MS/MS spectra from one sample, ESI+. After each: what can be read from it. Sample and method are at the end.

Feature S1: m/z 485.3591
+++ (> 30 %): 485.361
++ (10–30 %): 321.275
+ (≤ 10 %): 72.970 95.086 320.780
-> Likely formula C29H50O4 ([M+Na]+, ion C29H50NaO4+). A better scan would help confirm this. Elutes at 7.4 min.
Peaks:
95.086 = C7H11+
321.275 = C19H38NaO2+
485.361 = precursor

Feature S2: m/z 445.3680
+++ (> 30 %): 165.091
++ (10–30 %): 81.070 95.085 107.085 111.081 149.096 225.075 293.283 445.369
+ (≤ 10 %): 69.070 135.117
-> Likely formula C29H48O3 ([M+H]+, ion C29H49O3+). Likely class: Prenol lipids. Elutes at 7.5 min.
Peaks:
69.070 = C5H9+
81.070 = C6H9+
95.085 = C7H11+
107.085 = C8H11+
111.081 = C7H11O+
135.117 = C10H15+
149.096 = C10H13O+
165.091 = C10H13O2+
293.283 = C20H37O+
445.369 = precursor
Candidates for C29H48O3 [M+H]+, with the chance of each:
Cc1c(C)c2c(c(C)c1O)CC(=O)C(C)(CCCC(C)CCCC(C)CCCC(C)C)O2 (6%)
Cc1c(C)c2c(c(C)c1O)CCC(C)(CCCC(C)CCCC(C)CCCC(C)C=O)O2 (in silico) (3%)
Cc1c(C)c2c(c(C)c1O)CCC(C)(C(=O)CCC(C)CCCC(C)CCCC(C)C)O2 (in silico) (3%)
not listed (88%)

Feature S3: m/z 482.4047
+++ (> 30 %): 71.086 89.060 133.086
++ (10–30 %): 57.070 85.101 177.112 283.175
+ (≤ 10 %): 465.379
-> Likely formula C25H52O7 ([M+NH4]+, ion C25H56NO7+). Likely class: Organooxygen compounds. Elutes at 7.0 min.
Peaks:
57.070 = C4H9+
71.086 = C5H11+
85.101 = C6H13+
283.175 = C12H27O7+
465.379 = C25H53O7+ (loss of NH3)
Candidates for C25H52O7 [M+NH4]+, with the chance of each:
CCCCCCCCCCCCCOCCOCCOCCOCCOCCOCCO (28%)
CCCCCCCCCCCC(C)OCCOCCOCCOCCOCCOCCO (in silico) (6%)
not listed (66%)

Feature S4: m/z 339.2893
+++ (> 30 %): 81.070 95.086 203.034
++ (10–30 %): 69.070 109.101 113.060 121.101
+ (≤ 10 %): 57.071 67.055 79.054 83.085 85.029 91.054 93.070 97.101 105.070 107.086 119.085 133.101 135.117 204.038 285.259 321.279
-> Composition C21H39O3+; not identified further. Elutes at 7.2 min.
Peaks:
57.071 = C4H9+
67.055 = C5H7+
69.070 = C5H9+
79.054 = C6H7+
81.070 = C6H9+
83.085 = C6H11+
85.029 = C4H5O2+
91.054 = C7H7+
93.070 = C7H9+
95.086 = C7H11+
97.101 = C7H13+
105.070 = C8H9+
107.086 = C8H11+
109.101 = C8H13+
113.060 = C6H9O2+
119.085 = C9H11+
121.101 = C9H13+
133.101 = C10H13+
135.117 = C10H15+
285.259 = C21H33+ (loss of 3 H2O)
321.279 = C21H37O2+ (loss of H2O)
Candidates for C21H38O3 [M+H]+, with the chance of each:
1,2-dihydroxyhenicosa-12,15-dien-4-one, CCCCCC=CCC=CCCCCCCCC(=O)CC(O)CO (12%)
not listed (88%)

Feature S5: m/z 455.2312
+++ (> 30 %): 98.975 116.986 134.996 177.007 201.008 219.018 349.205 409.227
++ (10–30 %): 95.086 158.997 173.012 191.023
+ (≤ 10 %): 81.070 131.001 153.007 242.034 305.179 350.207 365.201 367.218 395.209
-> Candidate ion formulas, none certain: C21H35N4O5S+, score 0.15. Mass differences fit CH2O2 to 409.227. Low-mass fragments fit 95.086 C7H11+, 81.070 C6H9+. Elutes at 7.4 min.

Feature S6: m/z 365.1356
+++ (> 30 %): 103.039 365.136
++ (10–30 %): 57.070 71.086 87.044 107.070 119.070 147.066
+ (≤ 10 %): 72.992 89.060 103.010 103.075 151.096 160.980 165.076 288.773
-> Candidate ion formulas, none certain: C15H26O8P+, score 0.59; C20H22NaO5+, score 0.23. The first would be C15H25O8P as [M+H]+. Under C15H26O8P+: fragment formulas: 165.076 C6H13O5+, 151.096 C6H15O4+, 147.066 C6H11O4+, 119.070 C5H11O3+, 107.070 C4H11O3+, 103.075 C5H11O2+, 103.039 C4H7O3+, 89.060 C4H9O2+, 87.044 C4H7O2+, 72.992 C2HO3+, 71.086 C5H11+, 57.070 C4H9+. Elutes at 7.1 min.

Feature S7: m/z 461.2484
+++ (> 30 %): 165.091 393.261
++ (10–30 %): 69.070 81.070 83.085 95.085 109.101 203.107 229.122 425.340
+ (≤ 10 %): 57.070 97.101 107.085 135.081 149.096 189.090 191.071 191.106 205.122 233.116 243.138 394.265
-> Candidate ion formulas, none certain: C21H37N2O9+, score 0.16. Low-mass fragments fit 149.096 C10H13O+, 109.101 C8H13+, 107.085 C8H11+, 97.101 C7H13+, 95.085 C7H11+, 83.085 C6H11+, 81.070 C6H9+, 69.070 C5H9+, 57.070 C4H9+. Elutes at 7.4 min.

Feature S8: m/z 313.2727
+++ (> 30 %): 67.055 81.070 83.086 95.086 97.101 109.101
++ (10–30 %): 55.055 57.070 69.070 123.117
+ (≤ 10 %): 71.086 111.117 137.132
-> A weak lead: MG 16:0, C19H38O4, [M+H-H2O]+. Elutes at 7.1 min.
Peaks:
55.055 = C4H7+
57.070 = C4H9+
67.055 = C5H7+
69.070 = C5H9+
71.086 = C5H11+
81.070 = C6H9+
83.086 = C6H11+
95.086 = C7H11+
97.101 = C7H13+
109.101 = C8H13+
111.117 = C8H15+
123.117 = C9H15+
137.132 = C10H17+

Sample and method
Organism or sample type: Homo sapiens
MS platform: Q Exactive
Study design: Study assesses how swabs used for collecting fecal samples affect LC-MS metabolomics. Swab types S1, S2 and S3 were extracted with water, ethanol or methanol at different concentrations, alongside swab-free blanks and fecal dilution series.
Dilution factor: DF10
Dose: 20 mg feces
Method: C18 RP-UHPLC Q Exactive positive
Material: feces
Dataset: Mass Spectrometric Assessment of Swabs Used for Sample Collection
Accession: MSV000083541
